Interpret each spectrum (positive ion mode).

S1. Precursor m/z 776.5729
{87.0439 | 15 (C4H7O2+); 89.0596 | 100 (C4H9O2+); 131.0703 | 6 (C6H11O3+); 133.0859 | 87 (C6H13O3+); 175.0966 | 4 (C8H15O4+); 177.1124 | 23 (C8H17O4+); 221.1390 | 7 (C10H21O5+); 283.1761 | 4; 591.3611 | 33; 776.5646 | 6 (precursor)}
Result: Ion formula probably C38H82NO14+. Class: Organooxygen compounds. (p = 0.50). Elutes at 13.7 min.
Chance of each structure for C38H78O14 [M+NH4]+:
- CCCCCCCCCCCCOCCOCCOCCOCCOCCOCCOCCOCCOCCOCCOCCOCCOCCO (0.42)
- other (0.58)

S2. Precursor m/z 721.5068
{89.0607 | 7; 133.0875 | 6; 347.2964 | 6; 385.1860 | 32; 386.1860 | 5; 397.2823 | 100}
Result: Ion formula probably C36H74NaO12+. Another ion of the same compound would help confirm this. Elutes at 12.2 min.

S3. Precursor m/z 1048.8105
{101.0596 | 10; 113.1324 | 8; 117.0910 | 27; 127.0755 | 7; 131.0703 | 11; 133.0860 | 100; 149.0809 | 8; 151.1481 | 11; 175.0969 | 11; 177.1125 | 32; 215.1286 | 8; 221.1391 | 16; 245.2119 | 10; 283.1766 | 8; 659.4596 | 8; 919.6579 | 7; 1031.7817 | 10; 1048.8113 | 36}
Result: Small ions: 151.1481 C11H19+, 149.0809 C6H13O4+, 133.0860 C6H13O3+, 131.0703 C6H11O3+, 127.0755 C7H11O2+, 117.0910 C6H13O2+, 113.1324 C8H17+, 101.0596 C5H9O2+. Elutes at 13.2 min.

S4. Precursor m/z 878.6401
{131.0704 | 13 (C6H11O3+); 133.0858 | 100 (C6H13O3+); 161.9367 | 4; 175.0960 | 7 (C8H15O4+); 177.1122 | 22 (C8H17O4+); 221.1383 | 9 (C10H21O5+); 332.0626 | 6; 679.4119 | 30 (C30H63O16+); 742.6496 | 6; 878.6525 | 24}
Result: Ion formula probably C43H92NO16+. (p = 0.61). Elutes at 12.2 min.
Chance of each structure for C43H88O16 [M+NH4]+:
- CCCCCCCCCCCCCOCCOCCOCCOCCOCCOCCOCCOCCOCCOCCOCCOCCOCCOCCOCCO (0.32)
- other (0.68)

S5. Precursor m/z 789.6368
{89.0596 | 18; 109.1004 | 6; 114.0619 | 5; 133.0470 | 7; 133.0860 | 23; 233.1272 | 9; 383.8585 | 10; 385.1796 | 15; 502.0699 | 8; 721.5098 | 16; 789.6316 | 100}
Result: Ion formula C47H90KO6+; adduct and structure open. Another ion of the same compound would help confirm this. Elutes at 12.6 min.

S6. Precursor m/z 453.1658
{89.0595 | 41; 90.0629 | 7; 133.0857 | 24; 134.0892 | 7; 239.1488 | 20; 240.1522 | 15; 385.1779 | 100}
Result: Small ions: 133.0857 C6H13O3+, 89.0595 C4H9O2+. Elutes at 12.5 min.

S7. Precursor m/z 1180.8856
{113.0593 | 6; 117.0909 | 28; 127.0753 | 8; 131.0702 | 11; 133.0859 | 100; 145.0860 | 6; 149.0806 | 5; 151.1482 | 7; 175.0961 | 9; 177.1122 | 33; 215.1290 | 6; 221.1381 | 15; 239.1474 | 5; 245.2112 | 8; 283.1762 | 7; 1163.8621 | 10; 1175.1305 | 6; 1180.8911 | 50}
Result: Small ions: 151.1482 C11H19+, 149.0806 C6H13O4+, 145.0860 C7H13O3+, 133.0859 C6H13O3+, 131.0702 C6H11O3+, 127.0753 C7H11O2+, 117.0909 C6H13O2+, 113.0593 C6H9O2+. Elutes at 13.1 min.

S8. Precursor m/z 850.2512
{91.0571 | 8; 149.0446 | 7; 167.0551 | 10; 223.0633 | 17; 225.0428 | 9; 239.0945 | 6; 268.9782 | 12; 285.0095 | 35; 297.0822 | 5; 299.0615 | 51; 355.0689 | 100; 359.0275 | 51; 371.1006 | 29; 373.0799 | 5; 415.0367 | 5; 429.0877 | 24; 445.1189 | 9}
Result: Likely siloxane background ion. (p = 0.95). Elutes at 13.8 min.

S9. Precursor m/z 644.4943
{87.0436 | 8 (C4H7O2+); 89.0592 | 100 (C4H9O2+); 90.0626 | 14; 133.0854 | 58 (C6H13O3+); 134.0889 | 13; 177.1118 | 12 (C8H17O4+); 459.2799 | 12 (C20H43O11+); 460.2833 | 19}
Result: C32H70NO11+; most likely C32H66O11 as [M+NH4]+. No structure assigned. Class: Organooxygen compounds. (p = 0.88). Elutes at 12.2 min.
Chance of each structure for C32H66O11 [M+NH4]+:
- CCCCCCCCCCCCOCCOCCOCCOCCOCCOCCOCCOCCOCCOCCO (0.37)
- CC(C)CC(C)CC(CC(C)C)OCCOCCOCCOCCOCCOCCOCCOCCOCCOCCO (0.06)
- CCCCCCCCCCC(C)OCCOCCOCCOCCOCCOCCOCCOCCOCCOCCO (in silico) (0.04)
- other (0.53)

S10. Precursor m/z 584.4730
{87.0439 | 5 (C4H7O2+); 89.0595 | 100 (C4H9O2+); 133.0858 | 62 (C6H13O3+); 177.1120 | 14 (C8H17O4+); 283.1751 | 5 (C12H27O7+); 327.2010 | 4 (C14H31O8+); 371.2274 | 42 (C16H35O9+)}
Result: Tentatively CCCCCCCCCCCCCCOCCOCCOCCOCCOCCOCCOCCOCCO or a related isomer (C30H62O9, [M+NH4]+). Class: Organooxygen compounds. (p = 0.60). Elutes at 13.1 min.
Chance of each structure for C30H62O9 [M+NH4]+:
- CCCCCCCCCCCCCCOCCOCCOCCOCCOCCOCCOCCOCCO (0.60)
- other (0.40)

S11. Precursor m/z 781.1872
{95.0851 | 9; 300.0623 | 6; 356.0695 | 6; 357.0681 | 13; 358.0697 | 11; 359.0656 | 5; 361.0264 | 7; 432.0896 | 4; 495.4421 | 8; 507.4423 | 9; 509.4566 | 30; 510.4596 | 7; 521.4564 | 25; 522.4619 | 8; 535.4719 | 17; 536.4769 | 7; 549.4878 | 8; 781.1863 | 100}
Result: Small ions: 95.0851 C7H11+. Elutes at 12.8 min.

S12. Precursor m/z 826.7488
{89.0595 | 9; 95.0854 | 11 (C7H11+); 97.1011 | 5 (C7H13+); 109.1010 | 7 (C8H13+); 123.1164 | 5 (C9H15+); 133.0860 | 9; 299.2585 | 14 (C18H35O3+); 313.2740 | 19 (C19H37O3+); 341.2690 | 7 (C20H37O4+); 355.2838 | 5 (C21H39O4+); 459.2800 | 4; 523.4708 | 27 (C33H63O4+); 535.4703 | 9; 537.4865 | 100 (C34H65O4+); 549.4874 | 14; 551.5025 | 12 (C35H67O4+); 563.5034 | 4}
Result: Ion formula probably C50H100NO7+. Elutes at 12.5 min.

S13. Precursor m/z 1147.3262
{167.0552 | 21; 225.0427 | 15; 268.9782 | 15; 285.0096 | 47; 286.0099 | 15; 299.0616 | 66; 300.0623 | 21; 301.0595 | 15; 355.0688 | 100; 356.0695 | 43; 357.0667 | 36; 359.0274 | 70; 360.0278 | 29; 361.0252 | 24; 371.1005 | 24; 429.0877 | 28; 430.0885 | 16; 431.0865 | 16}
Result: Likely siloxane background ion. (p = 0.95). Elutes at 13.0 min.

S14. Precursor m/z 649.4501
{87.0435 | 5 (C4H7O2+); 89.0592 | 15 (C4H9O2+); 102.0673 | 2; 133.0853 | 10 (C6H13O3+); 161.8945 | 1; 177.1115 | 4 (C8H17O4+); 185.1487 | 1; 208.9761 | 1; 221.1370 | 2; 224.9636 | 1; 239.1487 | 4 (C10H23O6+); 240.1512 | 2; 276.2923 | 2; 355.2346 | 1; 649.4470 | 100 (precursor)}
Result: C32H66NaO11+; most likely C32H66O11 as [M+Na]+. No structure assigned. Class: Organooxygen compounds. Another ion of the same compound would help confirm this. (p = 0.84). Elutes at 13.5 min.

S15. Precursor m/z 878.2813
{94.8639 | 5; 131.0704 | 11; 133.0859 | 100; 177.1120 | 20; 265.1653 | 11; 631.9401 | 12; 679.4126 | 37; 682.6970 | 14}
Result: Small ions: 133.0859 C6H13O3+, 131.0704 C6H11O3+. Elutes at 13.9 min.

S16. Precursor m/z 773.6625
{85.9590 | 1; 85.9654 | 1; 95.0848 | 4 (C7H11+); 97.1004 | 2 (C7H13+); 109.1004 | 3 (C8H13+); 123.1159 | 3 (C9H15+); 137.1316 | 1 (C10H17+); 481.4231 | 1 (C28H58NaO4+); 495.4397 | 6 (C31H59O4+); 503.4053 | 2 (C30H56NaO4+); 509.4553 | 12 (C32H61O4+); 517.4214 | 6 (C31H58NaO4+); 523.4703 | 5; 531.4373 | 11 (C32H60NaO4+); 537.4871 | 4 (C34H65O4+); 545.4535 | 5 (C33H62NaO4+); 559.4702 | 4 (C34H64NaO4+); 773.6610 | 100 (precursor)}
Result: Ion formula probably C47H90NaO6+. Elutes at 12.9 min.

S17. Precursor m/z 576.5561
{89.0595 | 54; 133.0858 | 31; 151.0964 | 6 (C6H15O4+); 177.1120 | 6; 195.1225 | 100 (C8H19O5+)}
Result: C34H74NO5+; most likely C34H70O5 as [M+NH4]+. No structure assigned. (p = 0.87). Elutes at 12.6 min.
Chance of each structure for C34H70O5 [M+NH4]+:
- CCCCCCCCCCCCCCCCCCCCCCCCCCOCCOCCOCCOCCO (in silico) (0.17)
- CCCCCCCCCCCCCOCCOCCOCCOCCOCCCCCCCCCCCCC (0.07)
- other (0.76)

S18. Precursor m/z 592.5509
{89.0593 | 67; 133.0855 | 50; 151.0961 | 7 (C6H15O4+); 177.1119 | 6; 195.1224 | 9 (C8H19O5+); 239.1489 | 100 (C10H23O6+)}
Result: C34H74NO6+; most likely C34H70O6 as [M+NH4]+. No structure assigned. (p = 0.75). Elutes at 12.9 min.
Chance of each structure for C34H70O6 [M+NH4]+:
- CCCCCCCCCCCCCCCCCCCCCCCCOCCOCCOCCOCCOCCO (in silico) (0.12)
- CCCCCCCCCCCCOCCOCCOCCOCCOCCOCCCCCCCCCCCC (0.12)
- other (0.76)

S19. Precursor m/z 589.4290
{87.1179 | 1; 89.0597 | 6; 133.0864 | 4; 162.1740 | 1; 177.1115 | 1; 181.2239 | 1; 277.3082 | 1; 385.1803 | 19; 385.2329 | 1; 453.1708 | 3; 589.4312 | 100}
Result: Ion formula C30H62NaO9+; adduct and structure open. Another ion of the same compound would help confirm this. Elutes at 12.9 min.

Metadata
Sample origin: Escherichia coli
MS platform: Orbitrap ID-X
Sample metadata: extract: butanol; method: Orbitrap ID-X LC-MS/MS
Project: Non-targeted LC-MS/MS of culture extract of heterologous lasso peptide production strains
